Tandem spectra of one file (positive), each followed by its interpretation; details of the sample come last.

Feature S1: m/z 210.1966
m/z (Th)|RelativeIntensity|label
139.123|1000|C8H15N2+ (loss of C4H9N)
167.154|509|C10H19N2+ (loss of C2H5N)
80.948|187|
193.097|132|
100.112|121|C6H14N+
72.081|113|C4H10N+
96.081|111|C6H10N+
123.080|106|
111.044|99|
141.139|98|C8H17N2+ (loss of C4H7N)
153.091|97|
194.081|83|
111.092|80|C6H11N2+ (loss of C6H13N)
98.096|79|C6H12N+
140.126|79|
168.158|73|
81.034|73|
126.128|69|C8H16N+ (loss of C4H8N2)
Annotation: Tentative composition C12H24N3+. RT 4.7 min.

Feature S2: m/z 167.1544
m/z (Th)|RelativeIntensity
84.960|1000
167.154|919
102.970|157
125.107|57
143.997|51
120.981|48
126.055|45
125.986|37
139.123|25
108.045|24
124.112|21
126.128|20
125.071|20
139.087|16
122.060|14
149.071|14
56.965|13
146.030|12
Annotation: Tentative composition C10H19N2+. May be an in-source fragment. Much of the strong signal is not assigned to this ion. RT 4.6 min.

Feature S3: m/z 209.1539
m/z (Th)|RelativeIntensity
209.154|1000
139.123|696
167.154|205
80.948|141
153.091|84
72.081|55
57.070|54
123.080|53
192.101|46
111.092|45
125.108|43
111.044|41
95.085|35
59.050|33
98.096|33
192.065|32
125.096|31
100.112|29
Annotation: Tentative composition C13H21O2+. A better scan would help confirm this. Much of the strong signal is not assigned to this ion. RT 4.6 min.

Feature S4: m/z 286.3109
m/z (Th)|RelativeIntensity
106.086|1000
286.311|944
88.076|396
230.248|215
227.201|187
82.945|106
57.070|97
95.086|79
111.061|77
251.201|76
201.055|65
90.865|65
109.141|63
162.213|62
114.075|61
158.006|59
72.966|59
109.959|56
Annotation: Composition C18H40NO+; not identified further. A better scan would help confirm this. RT 4.6 min.

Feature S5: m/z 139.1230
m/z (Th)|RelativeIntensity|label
139.123|1000|C8H15N2+ (precursor)
74.097|134|C4H12N+ (loss of C4H3N)
122.060|121|
94.065|95|C6H8N+ (loss of C2H7N)
97.076|94|C5H9N2+ (loss of C3H6)
111.092|91|C6H11N2+ (loss of C2H4)
98.097|89|C6H12N+ (loss of C2H3N)
116.972|73|
111.968|58|
70.065|57|C4H8N+ (loss of C4H7N)
121.076|50|
96.081|50|C6H10N+ (loss of C2H5N)
113.964|49|
73.040|35|
82.065|30|C5H8N+ (loss of C3H7N)
121.040|29|
81.070|27|C6H9+ (loss of C2H6N2)
112.100|27|
Annotation: Tentative composition C8H15N2+. RT 4.7 min.

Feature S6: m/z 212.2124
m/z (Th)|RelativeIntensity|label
102.001|1000|
212.212|608|C12H26N3+ (precursor)
141.139|492|C8H17N2+ (loss of C4H9N)
167.154|336|C10H19N2+ (loss of C2H7N)
88.076|284|
126.128|261|C8H16N+ (loss of C4H10N2)
96.081|238|C6H10N+
71.086|223|C5H11+
111.044|212|
72.081|209|C4H10N+
195.113|201|
100.112|181|C6H14N+
95.086|180|C7H11+
81.070|158|C6H9+
121.101|158|
149.071|155|
57.070|153|C4H9+
82.945|143|
Annotation: Tentative composition C12H26N3+. Another ion of the same compound would help confirm this. RT 4.4 min.

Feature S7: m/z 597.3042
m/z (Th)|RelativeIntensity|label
337.274|1000|C21H37O3+
155.010|360|C3H8O5P+
95.086|231|C7H11+
338.277|217|
81.070|212|C6H9+
98.984|150|H4O4P+
109.101|126|C8H13+
67.055|104|C5H7+
263.237|100|C18H31O+
69.070|89|C5H9+
123.117|81|C9H15+
79.054|66|C6H7+
135.117|63|C10H15+
107.085|62|C8H11+
149.133|59|C11H17+
145.049|57|C6H9O4+
237.222|56|C16H29O+
93.070|51|C7H9+
Annotation: A weak lead: LPI 18:2, C27H49O12P, [M+H]+. RT 4.8 min.

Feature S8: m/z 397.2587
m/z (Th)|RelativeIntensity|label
267.123|1000|C14H19O5+
285.133|311|C14H21O6+
149.060|261|C9H9O2+
107.049|226|C7H7O+ hydroxybenzyl
268.126|184|
323.185|141|C18H27O5+ (loss of C4H10O)
219.175|138|C15H23O+ (*Cc1cc(C(C)(C)C)c(O)c(C(C)(C)C)c1)
163.112|112|C11H15O+
71.049|86|C4H7O+
101.060|86|C5H9O2+
119.070|70|C5H11O3+ (*CC(CO)(CO)CO)
83.049|65|C5H7O+
324.189|47|
161.081|37|
286.136|28|
326.233|27|
393.129|23|
260.880|21|
Annotation: [M+H]+ of C22H36O6, probably CC(C)(C)c1cc(CCC(=O)OCC(CO)(CO)CO)cc(C(C)(C)C)c1O. RT 4.4 min.
Structure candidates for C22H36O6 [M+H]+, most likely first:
  CC(C)(C)c1cc(CCC(=O)OCC(CO)(CO)CO)cc(C(C)(C)C)c1O, p=0.70
  CC(C)(C)c1cc(CCC(=O)C(O)C(CO)(CO)CO)cc(C(C)(C)C)c1O, p=0.03
  other, p=0.27

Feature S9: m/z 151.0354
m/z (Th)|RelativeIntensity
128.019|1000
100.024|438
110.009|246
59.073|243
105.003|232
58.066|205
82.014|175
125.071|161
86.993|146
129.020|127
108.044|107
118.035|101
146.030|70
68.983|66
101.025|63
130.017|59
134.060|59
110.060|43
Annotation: Reads as magnesium adduct ion (MgC5H7N2O2+). A better scan would help confirm this. RT 4.3 min.

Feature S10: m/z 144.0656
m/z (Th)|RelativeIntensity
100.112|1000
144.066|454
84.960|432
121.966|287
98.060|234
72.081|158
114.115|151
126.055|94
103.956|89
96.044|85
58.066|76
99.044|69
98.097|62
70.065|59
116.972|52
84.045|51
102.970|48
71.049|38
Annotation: Composition C6H10NO3+; not identified further. Another ion of the same compound would help confirm this. Much of the strong signal is not assigned to this ion. RT 4.5 min.

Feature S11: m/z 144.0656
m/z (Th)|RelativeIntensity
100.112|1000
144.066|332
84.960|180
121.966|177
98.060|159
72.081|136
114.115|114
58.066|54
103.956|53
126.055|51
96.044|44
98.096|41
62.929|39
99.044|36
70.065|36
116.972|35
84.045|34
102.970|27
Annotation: Composition C6H10NO3+; not identified further. Another ion of the same compound would help confirm this. Much of the strong signal is not assigned to this ion. RT 4.8 min.

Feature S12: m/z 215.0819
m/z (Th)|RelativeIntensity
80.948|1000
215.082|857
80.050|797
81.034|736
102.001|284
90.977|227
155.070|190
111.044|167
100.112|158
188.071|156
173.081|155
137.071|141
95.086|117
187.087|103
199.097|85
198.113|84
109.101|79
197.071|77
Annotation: Tentative composition C12H11N2O2+. Another ion of the same compound would help confirm this. RT 4.4 min.

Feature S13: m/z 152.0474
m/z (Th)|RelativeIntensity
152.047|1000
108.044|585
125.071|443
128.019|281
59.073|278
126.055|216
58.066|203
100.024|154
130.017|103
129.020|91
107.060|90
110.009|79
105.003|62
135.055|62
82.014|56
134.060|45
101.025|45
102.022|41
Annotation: Tentative composition C6H11KNO+. Another ion of the same compound would help confirm this. Much of the strong signal is not assigned to this ion. RT 4.8 min.

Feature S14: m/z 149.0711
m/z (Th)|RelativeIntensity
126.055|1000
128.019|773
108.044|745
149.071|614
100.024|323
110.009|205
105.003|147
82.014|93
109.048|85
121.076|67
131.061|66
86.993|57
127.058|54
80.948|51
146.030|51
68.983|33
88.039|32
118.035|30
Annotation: Tentative composition C8H9N2O+. Much of the strong signal is not assigned to this ion. RT 4.7 min.

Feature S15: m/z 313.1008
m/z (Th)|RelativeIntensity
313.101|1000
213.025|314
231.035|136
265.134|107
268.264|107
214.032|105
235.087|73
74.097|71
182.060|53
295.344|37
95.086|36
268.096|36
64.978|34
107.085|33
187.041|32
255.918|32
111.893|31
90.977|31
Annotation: Ranked ion formulas (unconfirmed): C17H17N2O2S+ 0.82. Top candidate: [M+H]+ of C17H16N2O2S. Under C17H17N2O2S+: assigned ions: 265.134 C17H17N2O+, 235.087 C15H11N2O+, 214.032 C12H8NOS+, 182.060 C12H8NO+, 107.085 C8H11+, 95.086 C7H11+. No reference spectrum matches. RT 4.5 min.

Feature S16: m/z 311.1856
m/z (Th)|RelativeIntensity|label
237.112|1000|C13H17O4+ (loss of C4H10O)
209.117|944|C12H17O3+
255.123|234|C13H19O5+ (loss of C4H8)
238.116|194|
210.121|142|
293.175|142|C17H25O4+ (loss of H2O)
57.070|136|C4H9+
311.184|98|C17H27O5+ (precursor)
191.106|76|C12H15O2+
153.055|72|C8H9O3+
156.077|61|
248.901|58|
186.037|57|
90.977|57|
277.216|50|
215.043|48|
186.198|43|
256.127|42|
Annotation: Ion C17H27O5+, likely [M+H]+ of C17H26O5; structure open. RT 4.4 min.

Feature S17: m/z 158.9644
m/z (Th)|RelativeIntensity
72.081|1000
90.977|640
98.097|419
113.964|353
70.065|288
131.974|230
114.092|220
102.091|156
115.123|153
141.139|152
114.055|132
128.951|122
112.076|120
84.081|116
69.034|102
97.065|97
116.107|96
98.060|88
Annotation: Likely inorganic or metal-containing ion. A better scan would help confirm this. RT 4.7 min.

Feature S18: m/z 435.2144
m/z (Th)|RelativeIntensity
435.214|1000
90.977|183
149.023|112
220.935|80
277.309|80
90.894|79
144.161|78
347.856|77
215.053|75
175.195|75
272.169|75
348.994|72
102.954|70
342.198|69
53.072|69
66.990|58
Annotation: Composition C22H36KO6+; not identified further. Another ion of the same compound would help confirm this. RT 4.4 min.

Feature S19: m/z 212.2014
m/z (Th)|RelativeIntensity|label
212.201|1000|C13H26NO+ (precursor)
141.139|80|
167.154|57|
96.081|52|C6H10N+
126.128|50|C8H16N+ (loss of C5H10O)
83.086|47|C6H11+
88.076|47|C4H10NO+
100.112|44|C6H14N+
111.044|39|
69.070|37|C5H9+
72.081|30|C4H10N+
169.170|27|
81.070|27|C6H9+
98.097|26|C6H12N+
82.945|25|
170.154|24|C10H20NO+ (loss of C3H6)
70.065|24|C4H8N+
149.071|21|
Annotation: Tentative composition C13H26NO+. RT 4.4 min.

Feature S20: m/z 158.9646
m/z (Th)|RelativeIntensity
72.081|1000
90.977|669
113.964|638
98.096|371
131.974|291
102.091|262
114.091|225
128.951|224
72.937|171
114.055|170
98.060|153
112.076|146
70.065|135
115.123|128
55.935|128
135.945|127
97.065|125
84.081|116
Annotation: Likely inorganic or metal-containing ion. A better scan would help confirm this. RT 4.3 min.

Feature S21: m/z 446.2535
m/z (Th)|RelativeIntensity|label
119.086|1000|C9H11+
135.080|343|C9H11O+
120.089|108|
107.086|90|C8H11+
69.034|69|C4H5O+
105.070|34|
129.055|32|
136.084|31|
111.044|25|
85.029|21|
133.065|19|
281.138|16|
83.049|14|
81.034|13|
99.044|12|
Annotation: Ion C25H36NO6+, likely [M+NH4]+ of C25H32O6; structure open. RT 4.6 min.
Structure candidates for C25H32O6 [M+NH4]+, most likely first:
  Cc1ccc(C2OC(C(O)CO)C3OC(c4ccc(C)c(C)c4)OC(C)C3O2)cc1C, p=0.13
  Cc1ccc(C2OC3COC(c4ccc(C(C)C)cc4)OC3C(C(O)CO)O2)cc1C, p=0.09
  Cc1ccc(C2OCC3OC(c4ccc(C(C)C)cc4)OC(C(O)CO)C3O2)cc1C, p=0.05
  other, p=0.73

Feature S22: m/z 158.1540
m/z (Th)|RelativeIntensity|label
72.081|1000|C4H10N+ (loss of C5H10O)
90.977|750|
158.154|647|C9H20NO+ (precursor)
98.097|510|C6H12N+ (loss of C3H8O)
114.091|460|C6H12NO+ (loss of C3H8)
102.091|354|C5H12NO+ (loss of C4H8)
113.107|306|
113.964|266|
70.066|264|C4H8N+ (loss of C5H12O)
128.951|247|
112.076|245|
84.081|176|C5H10N+ (loss of C4H10O)
131.974|171|
141.139|170|
116.107|164|C6H14NO+ (loss of C3H6)
140.070|147|
97.065|123|
115.123|117|
Annotation: Ion C9H20NO+, likely [M+H]+ of C9H19NO; structure open. RT 4.6 min.

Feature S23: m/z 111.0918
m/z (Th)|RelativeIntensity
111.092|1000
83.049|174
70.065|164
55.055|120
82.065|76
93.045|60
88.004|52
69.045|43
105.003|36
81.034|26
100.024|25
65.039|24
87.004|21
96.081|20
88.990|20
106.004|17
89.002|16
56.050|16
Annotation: Composition C6H11N2+; not identified further. RT 4.7 min.

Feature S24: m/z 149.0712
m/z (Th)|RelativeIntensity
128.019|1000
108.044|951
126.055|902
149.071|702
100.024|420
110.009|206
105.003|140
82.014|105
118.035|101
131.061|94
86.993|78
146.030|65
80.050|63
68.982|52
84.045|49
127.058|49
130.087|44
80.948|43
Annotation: Tentative composition C8H9N2O+. Much of the strong signal is not assigned to this ion. RT 4.3 min.

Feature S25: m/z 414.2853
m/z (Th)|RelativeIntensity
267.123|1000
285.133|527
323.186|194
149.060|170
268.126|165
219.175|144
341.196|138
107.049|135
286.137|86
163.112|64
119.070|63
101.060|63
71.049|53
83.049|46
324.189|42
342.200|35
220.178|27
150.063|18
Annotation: Composition C22H40NO6+; not identified further. Much of the strong signal is not assigned to this ion. RT 4.4 min.

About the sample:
Organism or sample type: Homo sapiens
MS platform: Q Exactive
Run details: material: human milk
Keywords: Human milk, Breastmilk
